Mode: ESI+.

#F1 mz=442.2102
442.2104;100 <C25H29N3NaO3+ precursor>
202.0844;61 <C10H13NNaO2+>
317.1263;58 <C18H18N2NaO2+ (C7H11NO lost)>
313.1523;34 <C16H22N2NaO3+ (C9H7N lost)>
188.0687;29 <C9H11NNaO2+>
325.1526;24 <C17H22N2NaO3+ (C8H7N lost)>
189.0769;15 <C9H12NNaO2+•>
318.1299;13
146.0580;12 <C7H9NNaO+>
130.0656;12 <C9H8N+>
147.0659;8
203.0879;6
326.1556;6
314.1557;6
130.0504;4 <C5H8NO3+>
281.1626;4 <C16H22N2NaO+ (C9H7NO2 lost)>
Interpretation: Ion C25H29N3NaO3+, likely [M+Na]+ of C25H29N3O3; structure open. It comes off at 4.2 min.

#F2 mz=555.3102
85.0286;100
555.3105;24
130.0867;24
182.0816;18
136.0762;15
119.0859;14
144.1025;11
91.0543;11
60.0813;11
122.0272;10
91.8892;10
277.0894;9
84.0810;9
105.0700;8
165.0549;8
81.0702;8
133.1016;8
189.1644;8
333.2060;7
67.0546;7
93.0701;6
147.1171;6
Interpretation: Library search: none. Ranked ion formulas (unconfirmed): C28H47N2O7S+, score 0.60. If C28H47N2O7S+: fragment formulas: 333.2060 C20H29O4+, 277.0894 C15H17O3S+, 189.1644 C14H21+, 182.0816 C9H12NO3+, 165.0549 C9H9O3+, 147.1171 C11H15+, 144.1025 C7H14NO2+, 136.0762 C8H10NO+, 133.1016 C10H13+, 130.0867 C6H12NO2+, 122.0272 C3H8NO2S+, 119.0859 C9H11+, 105.0700 C8H9+, 93.0701 C7H9+, 91.0543 C7H7+, 85.0286 C4H5O2+, 84.0810 C5H10N+, 81.0702 C6H9+, 67.0546 C5H7+, 60.0813 C3H10N+. It comes off at 4.2 min.

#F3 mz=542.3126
335.2371;100 <C24H31O+>
353.2477;42 <C24H33O2+ (C7H11NO5 lost)>
317.2265;34 <C24H29+>
336.2405;33
227.1431;31 <C16H19O+>
235.1483;23 <C18H19+>
209.1328;21 <C16H17+>
236.0919;20 <C12H14NO4+>
136.0397;20 <C7H6NO2+>
253.1588;18 <C18H21O+>
506.2916;17 <C31H40NO5+ (2 H2O lost)>
199.1486;15 <C15H19+>
157.1013;14 <C12H13+>
488.2798;13 <C31H38NO4+ (3 H2O lost)>
354.2512;13
192.0659;12 <C10H10NO3+>
154.0500;12 <C7H8NO3+>
183.1173;12 <C14H15+>
225.1638;11 <C17H21+>
211.1485;10 <C16H19+>
307.2419;10 <C23H31+>
318.2298;10
Interpretation: Best ion formula, uncertain: C31H44NO7+. Another ion of the same compound would help confirm this. It comes off at 4.2 min.

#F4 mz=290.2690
290.2692;100 <C16H36NO3+ precursor>
242.2480;34 <C15H32NO+ (CH4O2 lost)>
166.0865;15
122.0815;7 <C4H12NO3+ (C12H24 lost)>
74.0603;7 <C3H8NO+>
243.2517;6
88.0758;6 <C4H10NO+>
56.0500;5 <C3H6N+>
57.0703;4 <C4H9+>
58.0657;4 <C3H8N+>
118.0865;4 <C5H12NO2+ (C11H24O lost)>
169.0862;3
71.0859;3 <C5H11+>
272.2581;2 <C16H34NO2+ (H2O lost)>
86.0603;2 <C4H8NO+>
85.1014;1 <C6H13+>
Interpretation: Ion C16H36NO3+, likely [M+H]+ of C16H35NO3; structure open. Likely class: Organonitrogen compounds. It comes off at 4.3 min.
Structure candidates for C16H35NO3 [M+H]+, most likely first: N,N-bis(2-hydroxyethyl)dodecan-1-amine oxide, CCCCCCCCCCCC[N+]([O-])(CCO)CCO (49%); none of these (51%)

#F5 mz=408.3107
355.2634;100 <C24H35O2+ (2 H2O + NH3 lost)>
373.2739;28 <C24H37O3+ (H2O + NH3 lost)>
356.2666;27
319.2422;8 <C24H31+ (H11NO4 lost)>
337.2529;7 <C24H33O+ (H9NO3 lost)>
213.1642;7 <C16H21+ (C8H21NO4 lost)>
374.2778;6
159.1169;6 <C12H15+>
199.1486;6 <C15H19+>
263.0817;6
245.1537;6
145.1015;5 <C11H13+>
209.1323;4 <C16H17+ (C8H25NO4 lost)>
227.1433;4
309.0871;4
133.1015;4 <C10H13+>
119.0859;4 <C9H11+>
Interpretation: Tentatively 7alpha-hydroxy-3-oxo-5beta-cholan-24-oate, CC(CCC(=O)O)C1CCC2C3C(O)CC4CC(=O)CCC4(C)C3CCC12C or a related isomer (C24H38O4, [M+NH4]+). Likely class: Steroids and steroid derivatives. It comes off at 4.3 min.
Structure candidates for C24H38O4 [M+NH4]+, most likely first: Apocholic acid, CC(CCC(=O)O)C1CCC2=C3CCC4CC(O)CCC4(C)C3CC(O)C21C (30%); 7alpha-hydroxy-3-oxo-5beta-cholan-24-oate, CC(CCC(=O)O)C1CCC2C3C(O)CC4CC(=O)CCC4(C)C3CCC12C (12%); none of these (58%)

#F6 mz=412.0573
412.0576;100 <C17H13F3N3O4S+ precursor>
392.0513;23 <C17H12F2N3O4S+ (HF lost)>
333.0846;18 <C17H12F3N2O2+ (*c1ccc(-n2nc(C(F)(F)F)cc2-c2ccc(C(=O)O)cc2)cc1)>
313.0785;4 <C17H11F2N2O2+ (H2FNO2S lost)>
393.0542;4
334.0882;4
332.0762;4
331.0686;3 <C17H10F3N2O2+ (*c1ccc(-n2nc(C(F)(F)F)cc2-c2ccc(C(=O)O)cc2)cc1)>
287.0788;2 <C16H10F3N2+ (CH3NO4S lost)>
312.0713;2
318.0613;2
330.0616;1
314.0823;1
267.0729;1 <C16H9F2N2+ (CH4FNO4S lost)>
79.9802;1
286.0704;1 <C16H13FNOS+ (CF2N2O3 lost)>
147.0444;1 <C9H7O2+>
91.8884;1
362.0513;1
269.0884;1 <C16H11F2N2+ (CH2FNO4S lost)>
Interpretation: [M+H]+ of C17H12F3N3O4S, probably Carboxylic acid celecoxib, NS(=O)(=O)c1ccc(-n2nc(C(F)(F)F)cc2-c2ccc(C(=O)O)cc2)cc1. Likely class: Azoles. It comes off at 4.3 min.
Structure candidates for C17H12F3N3O4S [M+H]+, most likely first: Carboxylic acid celecoxib, NS(=O)(=O)c1ccc(-n2nc(C(F)(F)F)cc2-c2ccc(C(=O)O)cc2)cc1 (82%); none of these (18%)

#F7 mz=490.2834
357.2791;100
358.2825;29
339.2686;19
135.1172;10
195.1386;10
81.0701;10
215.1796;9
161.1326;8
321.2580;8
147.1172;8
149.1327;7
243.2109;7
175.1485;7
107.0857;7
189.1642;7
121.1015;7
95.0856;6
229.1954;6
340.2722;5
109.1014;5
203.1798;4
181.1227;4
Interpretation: Composition C24H44NO7S+; not identified further. It comes off at 4.3 min.

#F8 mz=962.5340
357.2791;100 <C24H37O2+>
358.2825;22
339.2685;15 <C24H35O+>
392.3162;10 <C24H42NO3+>
195.1387;5 <C12H19O2+>
321.2577;5 <C24H33+>
243.2107;4 <C18H27+>
135.1172;4 <C10H15+>
215.1796;4 <C16H23+>
175.1485;4 <C13H19+>
Interpretation: [2M+NH4]+ of C24H40O7S; probably CC(CCC(=O)O)C1CCC2C3CCC4CC(OS(=O)(=O)O)CCC4(C)C3CC(O)C12C or a near isomer. Likely class: Steroids and steroid derivatives. Another ion of the same compound would help confirm this. It comes off at 4.3 min.

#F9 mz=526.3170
309.2578;100 <C23H33+>
145.1015;46 <C11H13+>
355.2634;39 <C24H35O2+ (C7H9NO4 lost)>
337.2529;22 <C24H33O+ (C7H11NO5 lost)>
147.1170;22 <C11H15+>
149.1326;20 <C11H17+>
310.2612;18
121.1014;16 <C9H13+>
201.1643;15 <C15H21+>
95.0856;15 <C7H11+>
107.0857;15 <C8H11+>
199.1487;15 <C15H19+>
81.0701;15 <C6H9+>
133.1013;12 <C10H13+>
236.0922;12 <C12H14NO4+>
159.1169;12 <C12H15+>
373.2731;11
215.1794;11 <C16H23+>
213.1642;10 <C16H21+>
135.1171;10 <C10H15+>
227.1799;10 <C17H23+>
411.1991;10
Interpretation: Ion C31H44NO6+, likely [M+H-H2O]+ of C31H45NO7; structure open. A better scan would help confirm this. It comes off at 4.3 min.
Structure candidates for C31H45NO7 [M+H-H2O]+, most likely first: CC(CCC(=O)Nc1ccc(O)c(C(=O)O)c1)C1CCC2C3C(O)CC4CC(O)CCC4(C)C3CC(O)C12C (in silico) (14%); none of these (86%)

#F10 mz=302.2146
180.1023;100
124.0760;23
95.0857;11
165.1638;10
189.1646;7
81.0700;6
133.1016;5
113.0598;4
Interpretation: Best ion formula, uncertain: C16H32NO2S+. A better scan would help confirm this. Much of the strong signal is not assigned to this ion. It comes off at 4.4 min.

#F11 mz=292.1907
123.0443;100 <C7H7O2+ (C10H19NO lost)>
170.1542;41 <C10H20NO+ (C7H6O2 lost)>
153.1276;29 <C10H17O+ (C7H9NO2 lost)>
135.1172;22 <C10H15+ (C7H11NO3 lost)>
114.0916;8 <C6H12NO+ (C11H14O2 lost)>
182.1545;8 <C11H20NO+ (C6H6O2 lost)>
69.0702;8 <C5H9+>
97.0649;8 <C6H9O+ (C11H17NO2 lost)>
124.0477;7
81.0701;6 <C6H9+>
95.0856;6 <C7H11+ (C10H15NO3 lost)>
107.0857;5 <C8H11+ (C9H15NO3 lost)>
292.1911;5 <C17H26NO3+ precursor>
100.0758;5 <C5H10NO+ (C12H16O2 lost)>
171.1575;5
93.0701;4 <C7H9+ (C10H17NO3 lost)>
Interpretation: [M+H]+ of C17H25NO3; best candidate, uncertain: N-[(3,4-dihydroxyphenyl)methyl]-8-methylnon-6-enamide, CC(C)C=CCCCCC(=O)NCc1ccc(O)c(O)c1. It comes off at 4.4 min.
Structure candidates for C17H25NO3 [M+H]+, most likely first: N-[(3,4-dihydroxyphenyl)methyl]-8-methylnon-6-enamide, CC(C)C=CCCCCC(=O)NCc1ccc(O)c(O)c1 (61%); none of these (39%)

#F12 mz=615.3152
313.1524;100 <C16H22N2NaO3+>
202.0844;85 <C10H13NNaO2+>
325.1524;32 <C17H22N2NaO3+>
314.1558;17
146.0579;13 <C7H9NNaO+>
203.0878;9
326.1558;7
190.0843;5 <C9H13NNaO2+>
188.0686;5 <C9H11NNaO2+>
281.1626;4 <C16H22N2NaO+>
Interpretation: [M+Na]+ of C33H44N4O6, probably Urobilinogen, CCC1=C(C)C(Cc2[nH]c(Cc3[nH]c(CC4NC(=O)C(C)=C4CC)c(C)c3CCC(=O)O)c(CCC(=O)O)c2C)NC1=O. Likely class: Tetrapyrroles and derivatives. It comes off at 4.4 min.
Structure candidates for C33H44N4O6 [M+Na]+, most likely first: Urobilinogen, CCC1=C(C)C(Cc2[nH]c(Cc3[nH]c(CC4NC(=O)C(C)=C4CC)c(C)c3CCC(=O)O)c(CCC(=O)O)c2C)NC1=O (73%); CCC1=C(C)C(Cc2[nH]c(Cc3[nH]c(CC4NC(=O)C(CC)=C4C)c(C)c3CCC(=O)O)c(CCC(=O)O)c2C)NC1=O (8%); none of these (19%)

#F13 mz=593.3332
180.1022;100 <C10H14NO2+>
303.1704;43 <C17H23N2O3+>
124.0760;11 <C7H10NO+>
181.1055;10
304.1738;8
Interpretation: [M+H]+ of C33H44N4O6; best candidate, uncertain: Urobilinogen, CCC1=C(C)C(Cc2[nH]c(Cc3[nH]c(CC4NC(=O)C(C)=C4CC)c(C)c3CCC(=O)O)c(CCC(=O)O)c2C)NC1=O. Likely class: Tetrapyrroles and derivatives. It comes off at 4.4 min.
Structure candidates for C33H44N4O6 [M+H]+, most likely first: Urobilinogen, CCC1=C(C)C(Cc2[nH]c(Cc3[nH]c(CC4NC(=O)C(C)=C4CC)c(C)c3CCC(=O)O)c(CCC(=O)O)c2C)NC1=O (65%); CCC1=C(C)C(Cc2[nH]c(Cc3[nH]c(CC4NC(=O)C(CC)=C4C)c(C)c3CCC(=O)O)c(CCC(=O)O)c2C)NC1=O (6%); none of these (29%)

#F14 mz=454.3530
383.2948;100 <C26H39O2+ (H9NO3 lost)>
401.3050;61 <C26H41O3+ (2 H2O + NH3 lost)>
263.0814;51
384.2978;33
129.0913;32 <C7H13O2+>
309.0872;30
281.0924;25
325.2532;21 <C23H33O+ (C3H15NO4 lost)>
271.2267;21 <C16H31O3+ (C10H17NO2 lost)>
159.1169;19 <C12H15+>
365.2846;19 <C26H37O+ (H11NO4 lost)>
321.2585;16 <C24H33+ (C2H15NO5 lost)>
402.3084;16
433.2803;15
253.1950;14
95.0856;14 <C7H11+>
213.1643;14 <C16H21+>
81.0701;14 <C6H9+>
107.0858;13 <C8H11+>
145.1016;13 <C11H13+>
121.1014;13 <C9H13+>
109.1015;13 <C8H13+>
Interpretation: Ion C26H48NO5+, likely [M+NH4]+ of C26H44O5; structure open. Likely class: Steroids and steroid derivatives. It comes off at 4.4 min.

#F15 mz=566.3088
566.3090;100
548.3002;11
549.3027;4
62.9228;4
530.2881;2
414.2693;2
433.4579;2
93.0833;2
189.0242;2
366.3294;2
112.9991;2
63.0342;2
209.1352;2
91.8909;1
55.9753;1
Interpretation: Composition C31H45NNaO7+; not identified further. Another ion of the same compound would help confirm this. It comes off at 4.4 min.

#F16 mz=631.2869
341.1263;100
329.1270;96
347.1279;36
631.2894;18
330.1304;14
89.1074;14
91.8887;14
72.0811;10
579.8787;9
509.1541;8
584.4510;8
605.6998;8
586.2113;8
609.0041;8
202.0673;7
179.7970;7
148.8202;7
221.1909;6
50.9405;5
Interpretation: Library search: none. No formula scored well. Fragments with one fitting formula: 89.1074 C4H13N2+, 72.0811 C4H10N+. It comes off at 4.5 min.

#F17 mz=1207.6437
313.1524;100
202.0844;76
325.1523;31
314.1557;15
146.0580;10 <C7H9NNaO+>
203.0879;7
615.3159;6
326.1559;4
281.1627;4 <C16H22N2NaO+>
Interpretation: Best ion formula, uncertain: C66H88N8NaO12+. It comes off at 4.5 min.
Structure candidates for C33H44N4O6 [2M+Na]+, most likely first: Urobilinogen, CCC1=C(C)C(Cc2[nH]c(Cc3[nH]c(CC4NC(=O)C(C)=C4CC)c(C)c3CCC(=O)O)c(CCC(=O)O)c2C)NC1=O (30%); none of these (70%)

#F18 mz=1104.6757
490.2954;100 <C31H40NO4+>
337.2527;96 <C24H33O+>
319.2424;53 <C24H31+>
508.3074;45 <C31H42NO5+>
236.0920;43 <C12H14NO4+>
491.2993;35
227.1431;32 <C16H19O+>
209.1329;32 <C16H17+>
526.3175;24
199.1488;21 <C15H19+>
544.3283;20
213.1640;19 <C16H21+>
338.2557;19
192.0660;16 <C10H10NO3+>
159.1171;15 <C12H15+>
136.0396;14 <C7H6NO2+>
509.3099;14
154.0502;13 <C7H8NO3+>
185.1331;12 <C14H17+>
320.2455;11
527.3230;11
227.1794;10 <C17H23+>
Interpretation: Best ion formula, uncertain: C62H94N3O14+. Another ion of the same compound would help confirm this. It comes off at 4.5 min.

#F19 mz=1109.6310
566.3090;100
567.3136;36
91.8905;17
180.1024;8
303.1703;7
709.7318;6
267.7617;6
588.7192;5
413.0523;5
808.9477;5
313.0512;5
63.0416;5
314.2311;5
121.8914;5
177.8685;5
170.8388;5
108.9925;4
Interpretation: Composition C62H90N2NaO14+; not identified further. Another ion of the same compound would help confirm this. Much of the strong signal is not assigned to this ion. It comes off at 4.5 min.

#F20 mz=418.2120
130.0655;100 <C9H8N+>
289.1549;64 <C16H21N2O3+ (C9H7N lost)>
301.1550;24 <C17H21N2O3+ (C8H7N lost)>
201.1131;13
131.0688;13
229.1334;11 <C14H17N2O+ (C11H11NO2 lost)>
290.1584;11
418.2131;11 <C25H28N3O3+ precursor>
294.1367;7
302.1585;6
129.0549;6 <C6H9O3+>
111.0442;6 <C6H7O2+>
147.0655;5
285.1231;5 <C16H17N2O3+ (C9H11N lost)>
91.8887;4
Interpretation: Ion C25H28N3O3+, likely [M+H]+ of C25H27N3O3; structure open. It comes off at 4.5 min.

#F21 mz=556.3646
166.0865;100 <C9H12NO2+>
120.0810;60 <C8H10N+>
337.2533;43 <C24H33O+>
319.2420;25 <C24H31+>
502.3315;21 <C33H44NO3+ (3 H2O lost)>
182.0814;16 <C9H12NO3+>
248.1284;16 <C14H18NO3+>
209.1327;15 <C16H17+>
165.0550;15 <C9H9O3+>
227.1437;13 <C16H19O+>
167.0893;12
213.1649;11 <C16H21+>
81.0701;11 <C6H9+>
503.3327;10
136.0764;10 <C8H10NO+>
161.1325;10 <C12H17+>
199.1489;9 <C15H19+>
135.1172;9 <C10H15+>
187.1495;9 <C14H19+>
121.1013;9 <C9H13+>
109.1013;9 <C8H13+>
125.0968;8 <C8H13O+>
Interpretation: Ion C33H50NO6+, likely [M+H]+ of C33H49NO6; structure open. Likely class: Steroids and steroid derivatives. It comes off at 4.6 min.
Structure candidates for C33H49NO6 [M+H]+, most likely first: Phe-CA, CC(CCC(=O)NC(Cc1ccccc1)C(=O)O)C1CCC2C3C(O)CC4CC(O)CCC4(C)C3CC(O)C12C (26%); Tyr-HDCA, CC(CCC(=O)NC(Cc1ccc(O)cc1)C(=O)O)C1CCC2C3CC(O)C4CC(O)CCC4(C)C3CCC12C (in silico) (12%); none of these (62%)

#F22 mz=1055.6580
492.3110;100 <C31H42NO4+>
236.0918;55 <C12H14NO4+>
339.2683;49 <C24H35O+>
175.1484;42 <C13H19+>
201.1642;38 <C15H21+>
161.1325;38 <C12H17+>
149.1327;34 <C11H17+>
177.1276;33 <C12H17O+>
493.3143;32
135.1171;29 <C10H15+>
321.2577;29 <C24H33+>
147.1171;29 <C11H15+>
528.3333;28
215.1795;25 <C16H23+>
121.1014;25 <C9H13+>
107.0856;21 <C8H11+>
163.1118;21 <C11H15O+>
154.0500;20 <C7H8NO3+>
133.1015;20 <C10H13+>
81.0700;20 <C6H9+>
95.0855;18 <C7H11+>
159.1169;17 <C12H15+>
Interpretation: Best ion formula, uncertain: C62H91N2O12+. Likely class: Steroids and steroid derivatives. It comes off at 4.6 min.
Structure candidates for C31H45NO6 [2M+H]+, most likely first: CC(CCC(=O)Nc1ccc(O)c(C(=O)O)c1)C1CCC2C3CCC4CC(O)CCC4(C)C3CC(O)C12C (in silico) (12%); CC(CCC(=O)Nc1ccc(O)c(C(=O)O)c1)C1CCC2C3C(O)CC4CC(O)CCC4(C)C3CCC12C (6%); CC(CCC(=O)c1ccc(O)c(C(=O)O)c1N)C1CCC2C3C(O)CC4CC(O)CCC4(C)C3CCC12C (4%); none of these (78%)

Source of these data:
Organism: Homo sapiens
Mass spectrometer: Q Exactive
Preparation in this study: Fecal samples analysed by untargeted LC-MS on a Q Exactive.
Clinical group: inflammatory bowel disease
Material: feces
Project: IBD Stool Samples Metabolomics
Tags: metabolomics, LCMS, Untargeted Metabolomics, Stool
